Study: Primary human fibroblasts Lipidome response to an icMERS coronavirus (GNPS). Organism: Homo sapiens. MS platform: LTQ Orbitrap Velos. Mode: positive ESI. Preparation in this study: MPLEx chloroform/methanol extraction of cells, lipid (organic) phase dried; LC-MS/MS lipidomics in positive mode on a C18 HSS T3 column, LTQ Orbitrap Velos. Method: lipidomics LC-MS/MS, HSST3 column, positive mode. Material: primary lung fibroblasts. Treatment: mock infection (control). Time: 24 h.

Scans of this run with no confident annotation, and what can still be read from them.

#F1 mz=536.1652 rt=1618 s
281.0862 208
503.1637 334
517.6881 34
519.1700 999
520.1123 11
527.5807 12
Reads as siloxane background ion. This scan alone may not settle the call. Estimated probability 0.93.

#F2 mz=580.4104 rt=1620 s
149.0959 26
291.1937 104 C18H27O3+
292.2016 11
356.2327 22
375.2511 79 C23H35O4+
376.2592 213
412.2953 132 C25H38N3O2+
440.2902 359 C26H38N3O3+
478.3419 19
496.3520 999
524.3474 257 C31H46N3O4+
562.3987 13
580.4099 259 C35H54N3O4+ precursor
Ion formula probably C35H54N3O4+. Estimated probability 0.64.

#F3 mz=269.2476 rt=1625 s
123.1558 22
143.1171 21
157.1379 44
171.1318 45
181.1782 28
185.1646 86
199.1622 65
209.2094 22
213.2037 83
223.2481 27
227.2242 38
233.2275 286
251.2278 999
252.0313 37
Ion formula probably C17H33O2+. This ion alone may not settle the call. Much of the strong signal is not assigned to this ion.

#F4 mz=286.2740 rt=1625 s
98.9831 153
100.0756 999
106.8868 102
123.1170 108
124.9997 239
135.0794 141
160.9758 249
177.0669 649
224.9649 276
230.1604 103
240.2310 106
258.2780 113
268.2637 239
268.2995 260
C17H36NO2+; most likely C17H35NO2 as [M+H]+. No structure assigned.

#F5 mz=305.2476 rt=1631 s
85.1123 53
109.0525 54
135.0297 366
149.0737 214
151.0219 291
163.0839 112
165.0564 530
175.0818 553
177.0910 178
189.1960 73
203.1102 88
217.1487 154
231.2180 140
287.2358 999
Ion formula probably C20H33O2+. Much of the strong signal is not assigned to this ion.

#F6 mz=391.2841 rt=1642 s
95.0856 151 C7H11+
97.1012 179 C7H13+
109.1011 326 C8H13+
111.1167 169 C8H15+
121.1009 139 C9H13+
123.1167 341 C9H15+
125.0959 123 C8H13O+
135.1165 107 C10H15+
137.0959 149 C9H13O+
137.1324 183 C10H17+
149.0230 999 C8H5O3+
149.1322 108 C11H17+
151.1480 132 C11H19+
373.3427 104
Ion formula probably C24H39O4+. Estimated probability 0.84.

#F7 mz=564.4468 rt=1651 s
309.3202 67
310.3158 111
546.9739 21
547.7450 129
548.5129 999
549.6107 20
Ion formula probably C30H62NO8+. This scan alone may not settle the call. Much of the strong signal is not assigned to this ion.

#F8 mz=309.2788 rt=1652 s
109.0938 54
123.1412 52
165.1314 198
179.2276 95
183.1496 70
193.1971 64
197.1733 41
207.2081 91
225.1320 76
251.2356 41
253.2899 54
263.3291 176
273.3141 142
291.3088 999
The ion is C20H37O2+. This scan alone may not settle the call. Much of the strong signal is not assigned to this ion.

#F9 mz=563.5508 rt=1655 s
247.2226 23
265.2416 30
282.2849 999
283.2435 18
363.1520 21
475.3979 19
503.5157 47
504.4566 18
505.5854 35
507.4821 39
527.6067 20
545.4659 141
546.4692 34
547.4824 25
Ion formula probably C36H71N2O2+. This scan alone may not settle the call. Much of the strong signal is not assigned to this ion.

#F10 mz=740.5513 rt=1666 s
171.0814 360 C12H11O+
199.2236 15
227.1996 999 C14H27O2+
228.0533 41
271.2165 42
303.1924 30
309.3098 61
359.2054 37
655.4250 14
680.6494 14
681.6685 22
682.6562 18
722.7042 52
723.6376 229
Tentatively CCCCCCCCCCCC(=O)OCCOCCOCCOCCOCCOCCOCCOCCOCCOC(=O)CCCCCCC or a related isomer (C38H74O12, [M+NH4]+). This scan alone may not settle the call. Estimated probability 0.61.
Chance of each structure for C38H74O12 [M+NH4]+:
CCCCCCCCCCCC(=O)OCCOCCOCCOCCOCCOCCOCCOCCOCCOC(=O)CCCCCCC 0.61
CCCCCCCCCCCC(=O)OCCOCCOCCOCCOCCOCCOCCOCCOCCOC(=O)C(CC)CCCC 0.05
other 0.34

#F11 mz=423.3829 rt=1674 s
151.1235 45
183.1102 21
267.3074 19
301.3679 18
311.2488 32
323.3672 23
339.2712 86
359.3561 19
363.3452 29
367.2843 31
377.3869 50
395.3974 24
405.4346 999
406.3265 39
The ion is C27H51O3+. This scan alone may not settle the call. Much of the strong signal is not assigned to this ion.

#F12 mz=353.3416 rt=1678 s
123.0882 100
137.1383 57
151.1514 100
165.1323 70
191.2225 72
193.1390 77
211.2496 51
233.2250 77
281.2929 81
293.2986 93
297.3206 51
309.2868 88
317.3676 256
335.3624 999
The ion is C23H45O2+. This scan alone may not settle the call. Much of the strong signal is not assigned to this ion.

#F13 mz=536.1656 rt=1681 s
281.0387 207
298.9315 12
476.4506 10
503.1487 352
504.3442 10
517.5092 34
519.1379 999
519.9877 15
Reads as siloxane background ion. This scan alone may not settle the call. Estimated probability 0.93.

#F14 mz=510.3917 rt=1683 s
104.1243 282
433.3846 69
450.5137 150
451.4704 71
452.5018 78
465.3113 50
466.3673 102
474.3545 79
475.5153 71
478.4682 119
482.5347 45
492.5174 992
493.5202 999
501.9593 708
Ion formula probably C26H57NO6P+. This scan alone may not settle the call. Much of the strong signal is not assigned to this ion.

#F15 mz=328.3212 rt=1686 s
97.1011 38
170.1534 30
184.1695 25
198.1852 24
212.2005 22
226.2156 29
240.2309 30
254.2476 42 C16H32NO+
267.2676 178 C18H35O+
282.3143 20
300.2903 21
300.3264 33
310.3099 999 C20H40NO+
328.3217 317 C20H42NO2+ precursor
Tentatively NAE 18:0, CCCCCCCCCCCCCCCCCC(=O)NCCO or a related isomer (C20H41NO2, [M+H]+). Estimated probability 0.57.
Chance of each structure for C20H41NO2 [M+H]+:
NAE 18:0, CCCCCCCCCCCCCCCCCC(=O)NCCO 0.18
N-(hydroxymethyl)-N-methyloctadecanamide, CCCCCCCCCCCCCCCCCC(=O)N(C)CO 0.07
other 0.75

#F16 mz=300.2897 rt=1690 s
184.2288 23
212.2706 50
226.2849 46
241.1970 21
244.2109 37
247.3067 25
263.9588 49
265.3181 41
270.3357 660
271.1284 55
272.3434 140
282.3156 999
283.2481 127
Ion formula probably C18H38NO2+.

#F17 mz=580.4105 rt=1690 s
412.2951 36
440.2902 109 C26H38N3O3+
478.3417 17
496.3519 999
524.3467 25
562.3986 21
580.4096 164 C35H54N3O4+ precursor
Ion formula probably C35H54N3O4+. Estimated probability 0.64.

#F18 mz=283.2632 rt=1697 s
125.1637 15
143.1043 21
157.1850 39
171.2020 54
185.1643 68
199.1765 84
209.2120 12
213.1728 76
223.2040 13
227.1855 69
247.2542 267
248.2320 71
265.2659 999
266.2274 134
Ion formula probably C18H35O2+. This scan alone may not settle the call. Much of the strong signal is not assigned to this ion.

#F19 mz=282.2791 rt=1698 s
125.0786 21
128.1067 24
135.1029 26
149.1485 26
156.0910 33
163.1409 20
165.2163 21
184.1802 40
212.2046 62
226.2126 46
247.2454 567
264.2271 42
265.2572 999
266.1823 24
The ion is C18H36NO+. This scan alone may not settle the call. Much of the strong signal is not assigned to this ion.

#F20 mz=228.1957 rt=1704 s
95.0847 16
97.1316 21
109.1361 19
127.1589 11
129.1683 18
147.1757 14
151.1604 31
175.1546 350
175.9005 10
193.1812 859
210.2017 147
211.1707 999 C13H23O2+
211.9565 32
The ion is C13H26NO2+. This scan alone may not settle the call. Estimated probability 0.97.

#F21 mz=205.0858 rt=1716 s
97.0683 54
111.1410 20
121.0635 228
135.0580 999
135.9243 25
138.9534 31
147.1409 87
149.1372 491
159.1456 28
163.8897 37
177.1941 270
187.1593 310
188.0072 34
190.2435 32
The ion is C12H13O3+. This scan alone may not settle the call. Much of the strong signal is not assigned to this ion.

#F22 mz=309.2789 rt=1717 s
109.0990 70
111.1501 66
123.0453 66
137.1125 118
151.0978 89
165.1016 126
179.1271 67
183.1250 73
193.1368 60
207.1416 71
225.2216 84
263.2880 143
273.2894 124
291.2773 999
The ion is C20H37O2+. This scan alone may not settle the call. Much of the strong signal is not assigned to this ion.

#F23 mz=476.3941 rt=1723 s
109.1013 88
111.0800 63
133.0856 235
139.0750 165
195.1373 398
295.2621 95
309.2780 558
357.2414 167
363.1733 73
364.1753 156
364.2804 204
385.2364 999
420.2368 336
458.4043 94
C26H54NO6+; most likely C26H50O6 as [M+NH4]+. No structure assigned.

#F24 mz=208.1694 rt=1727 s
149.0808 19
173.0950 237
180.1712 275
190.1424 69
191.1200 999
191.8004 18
The ion is C13H22NO+. This scan alone may not settle the call. Much of the strong signal is not assigned to this ion.

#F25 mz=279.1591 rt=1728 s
95.0854 19
109.1009 27
111.0805 18
121.1009 21
123.1168 18
125.0958 17
139.1117 14
149.0230 999 C8H5O3+
149.1331 11
Tentatively Dibutyl phthalate, CCCCOC(=O)c1ccccc1C(=O)OCCCC or a related isomer (C16H22O4, [M+H]+). Likely class: Benzene and substituted derivatives. Estimated probability 0.52.
Chance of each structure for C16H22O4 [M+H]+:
Dibutyl phthalate, CCCCOC(=O)c1ccccc1C(=O)OCCCC 0.52
Diisobutyl phthalate, CC(C)COC(=O)c1ccccc1C(=O)OCC(C)C 0.07
MEHP, CCCCC(CC)COC(=O)c1ccccc1C(=O)O 0.05
other 0.36

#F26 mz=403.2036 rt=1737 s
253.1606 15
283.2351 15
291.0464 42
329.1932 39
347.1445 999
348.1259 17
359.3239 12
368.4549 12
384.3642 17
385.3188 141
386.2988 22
Formula candidates: C22H31N2O3S+ 0.09. Losses from the precursor: C4H8 to 347.1445.

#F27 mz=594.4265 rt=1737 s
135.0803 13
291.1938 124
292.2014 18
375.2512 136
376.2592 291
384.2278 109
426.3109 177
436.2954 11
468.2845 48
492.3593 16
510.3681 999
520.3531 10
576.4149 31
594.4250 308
Formula candidates: C34H61NO5P+ 0.38.

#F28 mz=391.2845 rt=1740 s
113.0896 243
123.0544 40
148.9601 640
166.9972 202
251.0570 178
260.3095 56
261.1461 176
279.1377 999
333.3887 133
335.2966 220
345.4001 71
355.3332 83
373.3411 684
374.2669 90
Ion formula probably C24H39O4+. This scan alone may not settle the call. Much of the strong signal is not assigned to this ion.

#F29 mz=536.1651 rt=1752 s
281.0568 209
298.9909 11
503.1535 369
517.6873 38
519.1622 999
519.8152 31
Reads as siloxane background ion. This scan alone may not settle the call. Estimated probability 0.93.
